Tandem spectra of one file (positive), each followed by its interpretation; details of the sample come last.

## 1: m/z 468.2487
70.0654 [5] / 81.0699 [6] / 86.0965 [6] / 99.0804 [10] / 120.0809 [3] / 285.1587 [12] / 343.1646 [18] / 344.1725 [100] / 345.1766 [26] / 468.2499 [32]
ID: Small ions: 86.0965 C5H12N+, 81.0699 C6H9+. Retention time: 188 s.

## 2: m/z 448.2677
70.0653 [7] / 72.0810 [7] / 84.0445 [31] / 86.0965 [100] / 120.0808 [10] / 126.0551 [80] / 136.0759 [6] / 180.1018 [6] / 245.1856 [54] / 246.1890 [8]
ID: Small ions: 120.0808 C8H10N+, 86.0965 C5H12N+, 84.0445 C4H6NO+, 72.0810 C4H10N+, 70.0653 C4H8N+. Possible markers: 86.0965 (leucine or isoleucine immonium), 84.0445 (glutamate or glutamine fragment). Retention time: 175 s.

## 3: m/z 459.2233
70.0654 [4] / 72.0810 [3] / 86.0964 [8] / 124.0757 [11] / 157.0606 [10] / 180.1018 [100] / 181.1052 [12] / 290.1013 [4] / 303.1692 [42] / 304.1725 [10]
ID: Small ions: 157.0606 C6H9N2O3+, 86.0964 C5H12N+. Candidate ion formulas, none certain: C23H31N4O6+ 0.30. Retention time: 176 s.

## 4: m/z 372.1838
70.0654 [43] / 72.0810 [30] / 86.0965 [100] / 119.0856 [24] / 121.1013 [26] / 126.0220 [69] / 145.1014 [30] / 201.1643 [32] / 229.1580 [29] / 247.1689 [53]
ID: Tentatively the lipid FA 16:4;O amide of taurine (C18H29NO5S, [M+H]+). Confidence 0.65. Retention time: 173 s.
Peak formulas, by exact mass: m/z 70.0654 C4H8N+; m/z 72.0810 C4H10N+; m/z 86.0965 C5H12N+; m/z 119.0856 C9H11+; m/z 121.1013 C9H13+; m/z 126.0220 C2H8NO3S+; m/z 145.1014 C11H13+; m/z 201.1643 C15H21+; m/z 229.1580 C16H21O+; m/z 247.1689 C16H23O2+

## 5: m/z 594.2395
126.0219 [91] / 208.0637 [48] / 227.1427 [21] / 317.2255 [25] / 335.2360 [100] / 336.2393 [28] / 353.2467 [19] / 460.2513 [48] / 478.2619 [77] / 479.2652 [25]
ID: Likely formula C26H43NO10S2 ([M+H]+, ion C26H44NO10S2+). Likely class: Steroids and steroid derivatives. Confidence 0.75. Retention time: 184 s.
Peak formulas, by exact mass: m/z 126.0219 C2H8NO3S+; m/z 208.0637 C7H14NO4S+; m/z 227.1427 C16H19O+; m/z 317.2255 C24H29+; m/z 335.2360 C24H31O+; m/z 353.2467 C24H33O2+; m/z 460.2513 C22H38NO9+; m/z 478.2619 C22H40NO10+

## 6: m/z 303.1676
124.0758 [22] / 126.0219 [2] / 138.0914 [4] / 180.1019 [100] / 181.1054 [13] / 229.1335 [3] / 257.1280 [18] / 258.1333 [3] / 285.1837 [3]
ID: Tentative composition C17H23N2O3+. Confidence 0.53. Retention time: 185 s.
Peak formulas, by exact mass: m/z 124.0758 C7H10NO+; m/z 180.1019 C10H14NO2+; m/z 257.1280 C15H17N2O2+ loss of C2H6O

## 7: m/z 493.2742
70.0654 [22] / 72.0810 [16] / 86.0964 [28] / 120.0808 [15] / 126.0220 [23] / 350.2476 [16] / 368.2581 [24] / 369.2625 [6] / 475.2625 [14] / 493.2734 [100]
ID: Losses from the precursor: H2O to 475.2625. Small ions: 120.0808 C8H10N+, 86.0964 C5H12N+, 72.0810 C4H10N+, 70.0654 C4H8N+. Possible markers: 120.0808 (phenylalanine immonium), 86.0964 (leucine or isoleucine immonium), 70.0654 (proline immonium). Candidate ion formulas, none certain: C26H41N2O5S+ 0.38. Retention time: 173 s.

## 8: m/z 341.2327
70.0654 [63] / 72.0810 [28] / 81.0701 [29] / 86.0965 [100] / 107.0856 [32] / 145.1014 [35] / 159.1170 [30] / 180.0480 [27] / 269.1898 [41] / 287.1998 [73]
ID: Losses from the precursor: 3 H2O to 287.1998. Small ions: 107.0856 C8H11+, 86.0965 C5H12N+, 81.0701 C6H9+, 72.0810 C4H10N+, 70.0654 C4H8N+. Possible markers: 86.0965 (leucine or isoleucine immonium), 70.0654 (proline immonium). Retention time: 173 s.

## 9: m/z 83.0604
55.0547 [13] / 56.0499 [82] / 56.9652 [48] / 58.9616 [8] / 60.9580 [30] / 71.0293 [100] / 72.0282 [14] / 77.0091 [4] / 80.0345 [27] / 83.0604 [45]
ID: Composition C4H7N2+; not identified further. This scan alone may not settle the call. Much of the strong signal is not assigned to this ion. Retention time: 177 s.

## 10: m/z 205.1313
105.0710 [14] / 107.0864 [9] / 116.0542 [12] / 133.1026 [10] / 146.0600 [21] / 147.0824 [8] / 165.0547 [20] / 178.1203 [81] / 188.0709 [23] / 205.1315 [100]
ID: Tentative composition C10H18N2NaO+. This scan alone may not settle the call. Retention time: 182 s.

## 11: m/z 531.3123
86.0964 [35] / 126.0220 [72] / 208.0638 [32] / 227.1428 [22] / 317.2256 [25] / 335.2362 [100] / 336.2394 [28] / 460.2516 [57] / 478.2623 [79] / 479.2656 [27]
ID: Tentatively 7-oxo-taurodeoxycholate, CC(CCC(=O)NCCS(=O)(=O)O)C1CCC2C3C(=O)CC4CC(O)CCC4(C)C3CC(O)C12C or a related isomer (C26H43NO7S, [M+NH4]+). Likely class: Steroids and steroid derivatives. Confidence 0.51. Retention time: 183 s.
Peak formulas, by exact mass: m/z 86.0964 C5H12N+; m/z 126.0220 C2H8NO3S+; m/z 208.0638 C7H14NO4S+; m/z 227.1428 C16H19O+; m/z 460.2516 C26H38NO4S+ loss of H9NO3; m/z 478.2623 C26H40NO5S+ loss of 2 H2O + NH3
Ranked candidates for C26H43NO7S [M+NH4]+: 7-oxo-taurodeoxycholate, CC(CCC(=O)NCCS(=O)(=O)O)C1CCC2C3C(=O)CC4CC(O)CCC4(C)C3CC(O)C12C, p=39%; none of these, p=61%

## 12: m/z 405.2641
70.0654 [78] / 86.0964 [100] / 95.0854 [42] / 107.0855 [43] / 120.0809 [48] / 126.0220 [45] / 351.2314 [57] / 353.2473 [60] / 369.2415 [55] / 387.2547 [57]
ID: Losses from the precursor: H2O to 387.2547, 2 H2O to 369.2415, 3 H2O to 351.2314. Small ions: 120.0809 C8H10N+, 107.0855 C8H11+, 95.0854 C7H11+, 86.0964 C5H12N+, 70.0654 C4H8N+. Possible markers: 120.0809 (phenylalanine immonium), 86.0964 (leucine or isoleucine immonium), 70.0654 (proline immonium). Retention time: 182 s.

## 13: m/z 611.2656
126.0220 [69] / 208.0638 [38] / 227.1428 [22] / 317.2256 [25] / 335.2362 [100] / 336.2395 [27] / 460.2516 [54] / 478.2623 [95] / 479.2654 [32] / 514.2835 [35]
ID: Likely formula C26H43NO10S2 ([M+NH4]+, ion C26H47N2O10S2+). Likely class: Steroids and steroid derivatives. Confidence 0.84. Retention time: 184 s.
Peak formulas, by exact mass: m/z 126.0220 C2H8NO3S+; m/z 208.0638 C7H14NO4S+; m/z 227.1428 C16H19O+; m/z 460.2516 C22H38NO9+; m/z 478.2623 C22H40NO10+; m/z 514.2835 C26H44NO7S+ loss of H3NO3S

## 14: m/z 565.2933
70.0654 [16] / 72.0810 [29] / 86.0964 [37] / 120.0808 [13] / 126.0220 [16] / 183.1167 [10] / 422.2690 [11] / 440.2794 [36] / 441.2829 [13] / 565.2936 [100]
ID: Small ions: 120.0808 C8H10N+, 86.0964 C5H12N+, 72.0810 C4H10N+, 70.0654 C4H8N+. Possible markers: 120.0808 (phenylalanine immonium), 86.0964 (leucine or isoleucine immonium), 70.0654 (proline immonium). Candidate ion formulas, none certain: C29H45N2O7S+ 0.24. Retention time: 173 s.

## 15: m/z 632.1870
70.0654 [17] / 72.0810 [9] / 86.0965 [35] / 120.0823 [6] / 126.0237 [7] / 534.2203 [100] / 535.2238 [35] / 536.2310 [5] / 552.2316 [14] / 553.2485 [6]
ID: Losses from the precursor: SO3 to 552.2316. Small ions: 86.0965 C5H12N+, 72.0810 C4H10N+, 70.0654 C4H8N+. Possible markers: 86.0965 (leucine or isoleucine immonium), 70.0654 (proline immonium). Retention time: 183 s.

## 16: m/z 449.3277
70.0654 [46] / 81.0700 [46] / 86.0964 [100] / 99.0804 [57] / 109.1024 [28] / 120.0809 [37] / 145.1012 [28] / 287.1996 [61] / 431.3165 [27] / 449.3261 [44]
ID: Losses from the precursor: H2O to 431.3165. Small ions: 145.1012 C11H13+, 120.0809 C8H10N+, 86.0964 C5H12N+, 81.0700 C6H9+, 70.0654 C4H8N+. Possible markers: 120.0809 (phenylalanine immonium), 86.0964 (leucine or isoleucine immonium), 70.0654 (proline immonium). Candidate ion formulas, none certain: C28H41N4O+ 0.26. Retention time: 187 s.

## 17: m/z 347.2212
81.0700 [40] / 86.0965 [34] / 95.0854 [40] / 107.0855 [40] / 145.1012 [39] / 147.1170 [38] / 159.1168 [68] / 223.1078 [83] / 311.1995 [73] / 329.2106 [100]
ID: Losses from the precursor: H2O to 329.2106, 2 H2O to 311.1995. Small ions: 159.1168 C12H15+, 147.1170 C11H15+, 145.1012 C11H13+, 107.0855 C8H11+, 95.0854 C7H11+, 86.0965 C5H12N+, 81.0700 C6H9+. Possible markers: 86.0965 (leucine or isoleucine immonium). Retention time: 181 s.

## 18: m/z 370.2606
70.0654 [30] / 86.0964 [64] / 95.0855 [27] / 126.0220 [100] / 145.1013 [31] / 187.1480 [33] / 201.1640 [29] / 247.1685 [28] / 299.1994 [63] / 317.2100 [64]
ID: Tentative composition C20H36NO5+. The call may need more than this one scan. Confidence 0.69. Retention time: 183 s.
Peak formulas, by exact mass: m/z 95.0855 C7H11+; m/z 145.1013 C11H13+; m/z 187.1480 C14H19+; m/z 201.1640 C15H21+; m/z 299.1994 C20H27O2+ loss of H9NO3; m/z 317.2100 C20H29O3+ loss of 2 H2O + NH3

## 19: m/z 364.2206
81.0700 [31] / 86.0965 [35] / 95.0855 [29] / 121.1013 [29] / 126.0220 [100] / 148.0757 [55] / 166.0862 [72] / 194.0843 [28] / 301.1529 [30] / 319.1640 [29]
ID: Tentative composition C19H30N3O4+. This scan alone may not settle the call. Confidence 0.68. Retention time: 187 s.
Peak formulas, by exact mass: m/z 81.0700 C6H9+; m/z 86.0965 C5H12N+; m/z 95.0855 C7H11+; m/z 121.1013 C9H13+; m/z 148.0757 C9H10NO+; m/z 166.0862 C9H12NO2+; m/z 194.0843 C13H10N2+•; m/z 301.1529 C17H21N2O3+ loss of C2H9NO; m/z 319.1640 C17H23N2O4+ loss of C2H7N

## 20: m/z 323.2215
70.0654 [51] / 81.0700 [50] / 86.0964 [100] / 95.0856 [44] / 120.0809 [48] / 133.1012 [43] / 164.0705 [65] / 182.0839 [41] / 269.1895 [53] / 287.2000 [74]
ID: Losses from the precursor: 2 H2O to 287.2000, 3 H2O to 269.1895. Small ions: 133.1012 C10H13+, 120.0809 C8H10N+, 95.0856 C7H11+, 86.0964 C5H12N+, 81.0700 C6H9+, 70.0654 C4H8N+. Possible markers: 120.0809 (phenylalanine immonium), 86.0964 (leucine or isoleucine immonium), 70.0654 (proline immonium). Retention time: 173 s.

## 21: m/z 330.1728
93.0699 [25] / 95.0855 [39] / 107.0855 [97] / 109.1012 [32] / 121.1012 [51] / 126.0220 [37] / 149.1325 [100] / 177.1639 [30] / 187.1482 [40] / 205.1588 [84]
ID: Tentative composition C16H28NO4S+. This scan alone may not settle the call. Confidence 0.77. Retention time: 185 s.
Peak formulas, by exact mass: m/z 93.0699 C7H9+; m/z 95.0855 C7H11+; m/z 107.0855 C8H11+; m/z 109.1012 C8H13+; m/z 121.1012 C9H13+; m/z 126.0220 C2H8NO3S+; m/z 149.1325 C11H17+; m/z 177.1639 C13H21+; m/z 187.1482 C14H19+; m/z 205.1588 C14H21O+

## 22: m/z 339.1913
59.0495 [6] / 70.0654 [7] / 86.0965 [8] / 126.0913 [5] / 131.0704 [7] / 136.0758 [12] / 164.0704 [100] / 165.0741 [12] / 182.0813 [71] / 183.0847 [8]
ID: Tentative composition C20H28NaO3+. This ion alone may not settle the call. Much of the strong signal is not assigned to this ion. Retention time: 179 s.

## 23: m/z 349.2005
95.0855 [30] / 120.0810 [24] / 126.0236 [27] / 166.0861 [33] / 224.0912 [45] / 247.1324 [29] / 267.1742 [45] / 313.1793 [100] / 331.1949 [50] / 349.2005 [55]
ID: Losses from the precursor: 2 H2O to 313.1793. Small ions: 120.0810 C8H10N+, 95.0855 C7H11+. Possible markers: 120.0810 (phenylalanine immonium). Retention time: 187 s.

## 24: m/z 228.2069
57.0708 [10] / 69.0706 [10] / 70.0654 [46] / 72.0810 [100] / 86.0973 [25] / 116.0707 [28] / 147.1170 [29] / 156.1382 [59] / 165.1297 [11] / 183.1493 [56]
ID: Tentative composition C12H26N3O+. The call may need more than this one scan. Confidence 0.80. Retention time: 181 s.
Peak formulas, by exact mass: m/z 57.0708 C4H9+; m/z 69.0706 C5H9+; m/z 70.0654 C4H8N+; m/z 72.0810 C4H10N+; m/z 86.0973 C5H12N+; m/z 156.1382 C9H18NO+ loss of C3H8N2; m/z 183.1493 C10H19N2O+ loss of C2H7N

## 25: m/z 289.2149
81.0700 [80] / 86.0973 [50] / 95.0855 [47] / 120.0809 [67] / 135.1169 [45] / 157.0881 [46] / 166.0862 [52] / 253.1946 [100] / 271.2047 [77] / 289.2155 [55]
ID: Losses from the precursor: H2O to 271.2047, 2 H2O to 253.1946. Small ions: 135.1169 C10H15+, 95.0855 C7H11+, 86.0973 C5H12N+, 81.0700 C6H9+. Possible markers: 86.0973 (leucine or isoleucine immonium). Retention time: 174 s.

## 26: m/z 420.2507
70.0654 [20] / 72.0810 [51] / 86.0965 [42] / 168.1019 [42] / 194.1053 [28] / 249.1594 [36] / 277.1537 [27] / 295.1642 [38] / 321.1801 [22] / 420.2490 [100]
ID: Tentative composition C22H34N3O5+. This scan alone may not settle the call. Confidence 0.84. Retention time: 180 s.
Peak formulas, by exact mass: m/z 70.0654 C4H8N+; m/z 72.0810 C4H10N+; m/z 86.0965 C5H12N+; m/z 168.1019 C9H14NO2+; m/z 194.1053 C10H14N2O2+•; m/z 249.1594 C14H21N2O2+; m/z 277.1537 C15H21N2O3+; m/z 295.1642 C15H23N2O4+; m/z 321.1801 C17H25N2O4+ loss of C5H9NO; m/z 420.2490 C22H34N3O5+ precursor

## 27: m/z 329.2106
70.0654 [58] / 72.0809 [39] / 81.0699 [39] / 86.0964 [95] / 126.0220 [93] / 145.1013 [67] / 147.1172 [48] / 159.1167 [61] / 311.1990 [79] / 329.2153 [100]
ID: Losses from the precursor: H2O to 311.1990. Small ions: 159.1167 C12H15+, 147.1172 C11H15+, 145.1013 C11H13+, 86.0964 C5H12N+, 81.0699 C6H9+, 72.0809 C4H10N+, 70.0654 C4H8N+. Possible markers: 86.0964 (leucine or isoleucine immonium), 70.0654 (proline immonium). Retention time: 179 s.

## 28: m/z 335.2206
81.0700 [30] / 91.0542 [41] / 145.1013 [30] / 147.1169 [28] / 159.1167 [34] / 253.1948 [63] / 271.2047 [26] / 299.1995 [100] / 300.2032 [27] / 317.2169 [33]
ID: Losses from the precursor: 2 H2O to 299.1995, CH2O2 + H2O to 271.2047. Small ions: 159.1167 C12H15+, 147.1169 C11H15+, 145.1013 C11H13+, 91.0542 C7H7+, 81.0700 C6H9+. Possible markers: 91.0542 (benzyl or tropylium). Retention time: 184 s.

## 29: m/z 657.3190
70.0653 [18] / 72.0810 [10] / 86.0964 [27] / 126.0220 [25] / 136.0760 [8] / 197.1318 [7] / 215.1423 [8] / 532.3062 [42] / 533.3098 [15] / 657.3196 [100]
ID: Small ions: 136.0760 C8H10NO+, 86.0964 C5H12N+, 72.0810 C4H10N+, 70.0653 C4H8N+. Possible markers: 136.0760 (tyrosine immonium), 86.0964 (leucine or isoleucine immonium), 70.0653 (proline immonium). Retention time: 180 s.

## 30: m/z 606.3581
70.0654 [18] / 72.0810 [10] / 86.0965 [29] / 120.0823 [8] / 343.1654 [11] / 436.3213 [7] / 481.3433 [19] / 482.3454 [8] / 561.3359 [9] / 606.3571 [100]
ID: Losses from the precursor: CH3NO to 561.3359. Small ions: 86.0965 C5H12N+, 72.0810 C4H10N+, 70.0654 C4H8N+. Possible markers: 86.0965 (leucine or isoleucine immonium), 70.0654 (proline immonium). Retention time: 177 s.

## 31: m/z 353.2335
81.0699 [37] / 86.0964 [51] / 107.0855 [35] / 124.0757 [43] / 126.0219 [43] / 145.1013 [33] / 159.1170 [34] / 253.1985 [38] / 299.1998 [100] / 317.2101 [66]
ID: Small ions: 159.1170 C12H15+, 145.1013 C11H13+, 107.0855 C8H11+, 86.0964 C5H12N+, 81.0699 C6H9+. Possible markers: 86.0964 (leucine or isoleucine immonium). Retention time: 183 s.

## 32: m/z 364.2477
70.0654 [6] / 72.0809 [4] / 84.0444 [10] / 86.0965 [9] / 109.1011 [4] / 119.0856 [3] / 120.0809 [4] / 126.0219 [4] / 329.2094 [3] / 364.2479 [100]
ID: Losses from the precursor: H2O + NH3 to 329.2094. Candidate ion formulas, none certain: C21H34NO4+ 0.78. If C21H34NO4+: main product ions: 329.2094 C21H29O3+, 120.0809 C8H10N+, 119.0856 C9H11+, 109.1011 C8H13+, 86.0965 C5H12N+, 84.0444 C4H6NO+, 72.0809 C4H10N+, 70.0654 C4H8N+. Retention time: 175 s.

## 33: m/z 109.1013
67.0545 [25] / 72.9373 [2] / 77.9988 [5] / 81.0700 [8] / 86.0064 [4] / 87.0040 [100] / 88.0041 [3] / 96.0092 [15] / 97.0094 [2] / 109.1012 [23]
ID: Composition C8H13+; not identified further. This scan alone may not settle the call. Much of the strong signal is not assigned to this ion. Retention time: 172 s.

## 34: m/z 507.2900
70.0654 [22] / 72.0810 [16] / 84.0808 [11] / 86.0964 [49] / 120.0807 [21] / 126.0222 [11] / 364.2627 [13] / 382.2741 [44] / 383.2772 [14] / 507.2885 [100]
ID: Tentative composition C27H43N2O5S+. This ion alone may not settle the call. Confidence 0.78. Retention time: 178 s.
Peak formulas, by exact mass: m/z 70.0654 C4H8N+; m/z 72.0810 C4H10N+; m/z 84.0808 C5H10N+; m/z 86.0964 C5H12N+; m/z 120.0807 C8H10N+; m/z 126.0222 C2H8NO3S+; m/z 364.2627 C25H34NO+; m/z 382.2741 C25H36NO2+; m/z 507.2885 C27H43N2O5S+ precursor

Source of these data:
Species: Mus musculus
MS platform: Q-Exactive
Preparation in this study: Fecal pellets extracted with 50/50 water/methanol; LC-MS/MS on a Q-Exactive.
Genotype: LDLR knockout
Material: feces
Treatment: room air control
Dose: 4 weeks
Setting: On counter
Latitude and longitude as deposited: 32.84 N, 117.26 W
Medium: high-fat diet
Extract: 50/50 water/methanol
Time: collection 8
Cage: 12
Title: Mouse Fecal Metabolites
Accession: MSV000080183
